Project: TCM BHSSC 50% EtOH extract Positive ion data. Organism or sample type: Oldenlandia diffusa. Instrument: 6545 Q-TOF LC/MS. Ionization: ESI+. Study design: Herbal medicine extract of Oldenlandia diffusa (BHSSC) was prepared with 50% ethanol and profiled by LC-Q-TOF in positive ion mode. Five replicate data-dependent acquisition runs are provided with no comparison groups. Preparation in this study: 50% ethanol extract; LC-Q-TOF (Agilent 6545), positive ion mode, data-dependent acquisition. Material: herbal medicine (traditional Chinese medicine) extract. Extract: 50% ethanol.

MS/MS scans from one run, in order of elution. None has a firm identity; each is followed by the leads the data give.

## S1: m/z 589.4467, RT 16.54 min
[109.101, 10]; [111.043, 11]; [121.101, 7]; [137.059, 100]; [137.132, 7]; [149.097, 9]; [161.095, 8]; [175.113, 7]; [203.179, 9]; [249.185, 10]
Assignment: Ion formula probably C36H61O6+. (p = 0.83)

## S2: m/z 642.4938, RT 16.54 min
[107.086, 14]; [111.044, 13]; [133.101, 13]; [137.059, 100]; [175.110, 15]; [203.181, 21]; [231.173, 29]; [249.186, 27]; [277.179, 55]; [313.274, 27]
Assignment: Ion C36H68NO8+, likely [M+NH4]+ of C36H64O8; structure open. Another ion of the same compound would help confirm this. (p = 0.72)

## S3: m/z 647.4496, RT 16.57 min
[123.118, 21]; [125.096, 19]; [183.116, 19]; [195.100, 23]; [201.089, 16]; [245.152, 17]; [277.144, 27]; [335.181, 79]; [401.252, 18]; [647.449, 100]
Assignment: Ion C36H64NaO8+, likely [M+Na]+ of C36H64O8; structure open. A better scan would help confirm this. (p = 0.71)

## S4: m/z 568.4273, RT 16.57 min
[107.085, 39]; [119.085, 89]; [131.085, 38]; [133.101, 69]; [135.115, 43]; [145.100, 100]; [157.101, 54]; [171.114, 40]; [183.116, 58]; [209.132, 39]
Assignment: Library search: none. No confident formula. Fragments with one fitting formula: 157.101 C12H13+, 145.100 C11H13+, 131.085 C10H11+, 119.085 C9H11+, 107.085 C8H11+.

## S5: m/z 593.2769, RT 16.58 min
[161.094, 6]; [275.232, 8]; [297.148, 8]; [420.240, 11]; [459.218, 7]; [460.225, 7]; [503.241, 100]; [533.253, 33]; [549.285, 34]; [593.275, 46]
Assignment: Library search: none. No confident formula. Losses from the precursor: CO2 to 549.285, C2H4O2 to 533.253.

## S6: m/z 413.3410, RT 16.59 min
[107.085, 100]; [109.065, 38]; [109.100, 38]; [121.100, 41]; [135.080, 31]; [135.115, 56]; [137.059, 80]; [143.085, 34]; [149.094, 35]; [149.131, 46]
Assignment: Ion C28H45O2+, likely [M+H]+ of C28H44O2; structure open. (p = 0.81).
Chance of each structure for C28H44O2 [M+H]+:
1alpha-hydroxyvitamin D2, C=C1C(=CC=C2CCCC3(C)C2CCC3C(C)C=CC(C)C(C)C)CC(O)CC1O 49%
25-hydroxyvitamin D2, C=C1CCC(O)CC1=CC=C1CCCC2(C)C1CCC2C(C)C=CC(C)C(C)(C)O 9%
none of these 42%

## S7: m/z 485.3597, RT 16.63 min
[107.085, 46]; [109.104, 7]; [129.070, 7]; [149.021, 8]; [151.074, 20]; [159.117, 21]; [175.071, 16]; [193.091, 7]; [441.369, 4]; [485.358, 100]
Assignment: Ion C29H50NaO4+, likely [M+Na]+ of C29H50O4; structure open. Another ion of the same compound would help confirm this. (p = 0.82)

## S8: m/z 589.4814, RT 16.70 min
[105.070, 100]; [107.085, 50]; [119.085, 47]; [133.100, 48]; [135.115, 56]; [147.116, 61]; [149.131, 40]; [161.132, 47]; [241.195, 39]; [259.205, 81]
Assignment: Ion C37H65O5+, likely [M+H]+ of C37H64O5; structure open. Likely class: Glycerolipids. (p = 0.84)

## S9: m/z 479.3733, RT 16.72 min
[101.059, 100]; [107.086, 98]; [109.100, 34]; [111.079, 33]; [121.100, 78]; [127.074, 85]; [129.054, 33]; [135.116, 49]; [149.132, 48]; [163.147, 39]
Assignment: Ion formula probably C29H51O5+. (p = 0.77)

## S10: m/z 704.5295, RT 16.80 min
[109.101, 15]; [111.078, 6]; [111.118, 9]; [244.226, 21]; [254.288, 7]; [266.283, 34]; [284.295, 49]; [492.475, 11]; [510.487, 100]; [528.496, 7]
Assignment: [M+H]+ of C38H73NO10; probably Alpha-Galactouronosylceramide II, CCCCCCCCCCCCCCCC(O)C(COC1OC(C(=O)O)C(O)C(O)C1O)NC(=O)C(O)CCCCCCCCCCCC or a near isomer. (p = 0.71).
Chance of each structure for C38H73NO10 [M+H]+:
Alpha-Galactouronosylceramide II, CCCCCCCCCCCCCCCC(O)C(COC1OC(C(=O)O)C(O)C(O)C1O)NC(=O)C(O)CCCCCCCCCCCC 71%
none of these 29%

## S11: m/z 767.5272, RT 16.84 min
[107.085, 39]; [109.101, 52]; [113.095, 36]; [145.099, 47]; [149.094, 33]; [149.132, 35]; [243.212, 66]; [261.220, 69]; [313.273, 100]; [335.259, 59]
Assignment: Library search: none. No confident formula. Fragments with one fitting formula: 149.132 C11H17+, 109.101 C8H13+, 107.085 C8H11+.

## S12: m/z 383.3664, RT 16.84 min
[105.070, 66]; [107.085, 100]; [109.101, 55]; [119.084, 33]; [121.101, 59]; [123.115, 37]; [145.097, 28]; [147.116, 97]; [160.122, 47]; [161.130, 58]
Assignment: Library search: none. Tentative formulas, best first: C28H47+ (score 0.48, explains 51%). Fragments with one fitting formula: 147.116 C11H15+, 109.101 C8H13+, 107.085 C8H11+, 105.070 C8H9+.

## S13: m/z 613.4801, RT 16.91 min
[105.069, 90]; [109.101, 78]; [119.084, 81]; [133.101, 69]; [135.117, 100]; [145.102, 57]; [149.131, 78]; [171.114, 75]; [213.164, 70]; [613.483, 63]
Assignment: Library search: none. No confident formula. Fragments with one fitting formula: 149.131 C11H17+, 145.102 C11H13+, 135.117 C10H15+, 109.101 C8H13+, 105.069 C8H9+.

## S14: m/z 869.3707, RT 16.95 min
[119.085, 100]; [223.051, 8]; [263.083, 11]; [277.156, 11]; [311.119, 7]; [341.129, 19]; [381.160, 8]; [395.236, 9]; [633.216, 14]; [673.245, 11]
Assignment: Ion C53H59O7P2+, likely [M+H]+ of C53H58O7P2; structure open. (p = 0.77).
Chance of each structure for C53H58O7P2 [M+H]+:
CC(C)(c1ccccc1)c1ccc(OP2OCC3(CO2)COP(=O)(Oc2ccc(C(C)(C)c4ccccc4)cc2C(C)(C)c2ccccc2)OC3)c(C(C)(C)c2ccccc2)c1 (in silico) 15%
none of these 85%

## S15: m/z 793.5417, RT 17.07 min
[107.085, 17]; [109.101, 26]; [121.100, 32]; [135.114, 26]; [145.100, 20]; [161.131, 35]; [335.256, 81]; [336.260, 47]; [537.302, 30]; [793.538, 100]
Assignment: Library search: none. No confident formula. Fragments with one fitting formula: 145.100 C11H13+, 109.101 C8H13+, 107.085 C8H11+.

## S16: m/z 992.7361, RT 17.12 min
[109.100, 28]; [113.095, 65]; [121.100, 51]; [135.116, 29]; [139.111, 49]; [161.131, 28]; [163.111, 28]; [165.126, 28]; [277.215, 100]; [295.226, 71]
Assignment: Ion formula probably C57H102NO12+.

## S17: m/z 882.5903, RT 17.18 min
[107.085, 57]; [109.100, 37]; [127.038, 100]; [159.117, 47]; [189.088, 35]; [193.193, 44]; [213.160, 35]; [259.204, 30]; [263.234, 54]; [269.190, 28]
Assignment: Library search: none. No confident formula. Fragments with one fitting formula: 159.117 C12H15+, 109.100 C8H13+, 107.085 C8H11+.

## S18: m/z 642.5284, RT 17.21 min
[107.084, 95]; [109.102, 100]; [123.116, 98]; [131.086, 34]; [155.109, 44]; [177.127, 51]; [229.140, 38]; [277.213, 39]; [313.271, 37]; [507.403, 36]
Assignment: Ion formula probably C37H72NO7+. (p = 0.58).
Chance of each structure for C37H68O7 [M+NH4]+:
Squamoxinone, CCCCCCCCCCCCC(O)C1CCC(C(O)CCCCCC(O)CCCCCCC2CC(CC(C)=O)C(=O)O2)O1 4%
Rollinecin a, CCCCCCCCCCCCC(O)C1CCC(C(O)CCC(O)CCCCCCCCCC(O)CC2=CC(C)OC2=O)O1 3%
Annomontacin, CCCCCCCCCCCCC(O)C1CCC(C(O)CCCCCCC(O)CCCCCC(O)CC2=CC(C)OC2=O)O1 3%
none of these 90%

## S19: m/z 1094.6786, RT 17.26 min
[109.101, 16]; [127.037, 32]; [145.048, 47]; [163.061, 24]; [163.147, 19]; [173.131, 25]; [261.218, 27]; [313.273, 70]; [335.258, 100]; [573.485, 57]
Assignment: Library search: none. No confident formula. Fragments with one fitting formula: 163.147 C12H19+, 109.101 C8H13+.

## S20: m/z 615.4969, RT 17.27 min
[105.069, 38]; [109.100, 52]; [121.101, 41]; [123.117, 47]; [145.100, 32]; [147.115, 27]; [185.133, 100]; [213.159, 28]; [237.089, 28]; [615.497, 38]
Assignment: Ion formula probably C39H67O5+. (p = 0.58)

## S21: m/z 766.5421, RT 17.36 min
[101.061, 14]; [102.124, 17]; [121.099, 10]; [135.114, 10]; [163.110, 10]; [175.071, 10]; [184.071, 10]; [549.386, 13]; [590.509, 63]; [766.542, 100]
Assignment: Ion C41H77NNaO10+, likely [M+Na]+ of C41H77NO10; structure open. Another ion of the same compound would help confirm this. (p = 0.85)

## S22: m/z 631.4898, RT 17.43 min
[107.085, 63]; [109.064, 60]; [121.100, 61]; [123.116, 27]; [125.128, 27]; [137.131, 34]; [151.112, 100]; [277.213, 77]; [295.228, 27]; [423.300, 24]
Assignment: Ion formula probably C34H67N2O8+. (p = 0.60)

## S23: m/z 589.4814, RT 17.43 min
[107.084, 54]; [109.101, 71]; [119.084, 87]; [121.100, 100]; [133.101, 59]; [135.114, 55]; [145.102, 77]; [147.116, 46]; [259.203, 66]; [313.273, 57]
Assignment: Ion formula probably C37H65O5+. (p = 0.82)

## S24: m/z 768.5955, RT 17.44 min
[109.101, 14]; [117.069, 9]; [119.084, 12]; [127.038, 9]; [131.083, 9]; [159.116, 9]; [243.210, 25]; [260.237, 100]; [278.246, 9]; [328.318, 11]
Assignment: A weak lead: HexCer 38:3;O3, C44H81NO9, [M+H]+. (p = 0.80)

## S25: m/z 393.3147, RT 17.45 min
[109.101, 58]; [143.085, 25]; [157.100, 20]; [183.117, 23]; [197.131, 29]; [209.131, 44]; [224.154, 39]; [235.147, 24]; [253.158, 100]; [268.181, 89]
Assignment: Ion C28H41O+, likely [M+H]+ of C28H40O; structure open. (p = 0.72).
Chance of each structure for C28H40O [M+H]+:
Ergosta-4,6,8(14),22-tetraen-3-one, CC(C)C(C)C=CC(C)C1CCC2=C3C=CC4=CC(=O)CCC4(C)C3CCC21C 41%
none of these 59%

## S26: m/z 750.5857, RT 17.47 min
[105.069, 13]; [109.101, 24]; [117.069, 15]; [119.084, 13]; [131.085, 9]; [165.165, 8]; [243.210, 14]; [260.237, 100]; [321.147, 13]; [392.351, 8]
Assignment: A weak lead: HexCer 38:4;O2, C44H79NO8, [M+H]+. (p = 0.65)

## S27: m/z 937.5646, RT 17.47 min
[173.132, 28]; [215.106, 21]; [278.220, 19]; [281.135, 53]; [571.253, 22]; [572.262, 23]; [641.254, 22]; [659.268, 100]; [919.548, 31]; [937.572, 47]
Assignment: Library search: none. No confident formula. Losses from the precursor: H2O to 919.548. Fragments with one fitting formula: 173.132 C13H17+.

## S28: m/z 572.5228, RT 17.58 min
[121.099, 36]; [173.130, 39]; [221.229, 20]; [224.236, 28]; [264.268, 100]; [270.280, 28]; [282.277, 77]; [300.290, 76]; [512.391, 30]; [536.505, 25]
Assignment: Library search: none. Tentative formulas, best first: C34H70NO5+ (score 0.34, explains 43%).

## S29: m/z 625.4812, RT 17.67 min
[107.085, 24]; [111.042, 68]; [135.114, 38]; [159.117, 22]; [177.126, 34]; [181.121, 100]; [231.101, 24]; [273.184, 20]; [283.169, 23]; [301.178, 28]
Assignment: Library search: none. Tentative formulas, best first: C38H66NaO5+ (score 0.12, explains 93%). Fragments with one fitting formula: 159.117 C12H15+, 107.085 C8H11+.

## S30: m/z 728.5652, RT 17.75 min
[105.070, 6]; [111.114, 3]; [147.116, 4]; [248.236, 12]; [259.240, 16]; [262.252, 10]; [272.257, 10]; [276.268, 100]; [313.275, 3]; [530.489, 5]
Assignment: Likely the lipid HexCer 35:2;O3 (C41H77NO9, [M+H]+). (p = 0.75)

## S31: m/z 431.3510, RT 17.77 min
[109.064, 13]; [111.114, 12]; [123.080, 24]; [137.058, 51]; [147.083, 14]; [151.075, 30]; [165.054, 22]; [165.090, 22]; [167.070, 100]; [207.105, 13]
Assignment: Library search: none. Tentative formulas, best first: C28H47O3+ (score 0.57, explains 73%).

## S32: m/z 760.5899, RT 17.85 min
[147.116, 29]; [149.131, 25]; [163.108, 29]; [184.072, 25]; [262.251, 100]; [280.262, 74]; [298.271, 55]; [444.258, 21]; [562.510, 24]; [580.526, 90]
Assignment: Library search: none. No confident formula. Losses from the precursor: C6H12O6 to 580.526. Fragments with one fitting formula: 149.131 C11H17+, 147.116 C11H15+.

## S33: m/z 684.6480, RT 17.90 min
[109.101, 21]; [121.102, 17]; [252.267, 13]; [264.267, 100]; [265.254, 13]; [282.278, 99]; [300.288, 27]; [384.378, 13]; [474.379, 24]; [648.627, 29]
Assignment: A weak lead: Cer 42:0;O4, C42H85NO5, [M+H]+. (p = 0.58)

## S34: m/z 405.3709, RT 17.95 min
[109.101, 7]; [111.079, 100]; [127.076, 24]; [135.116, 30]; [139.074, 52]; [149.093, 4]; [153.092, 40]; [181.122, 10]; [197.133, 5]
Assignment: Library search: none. No confident formula. Fragments with one fitting formula: 135.116 C10H15+, 127.076 C7H11O2+, 109.101 C8H13+.
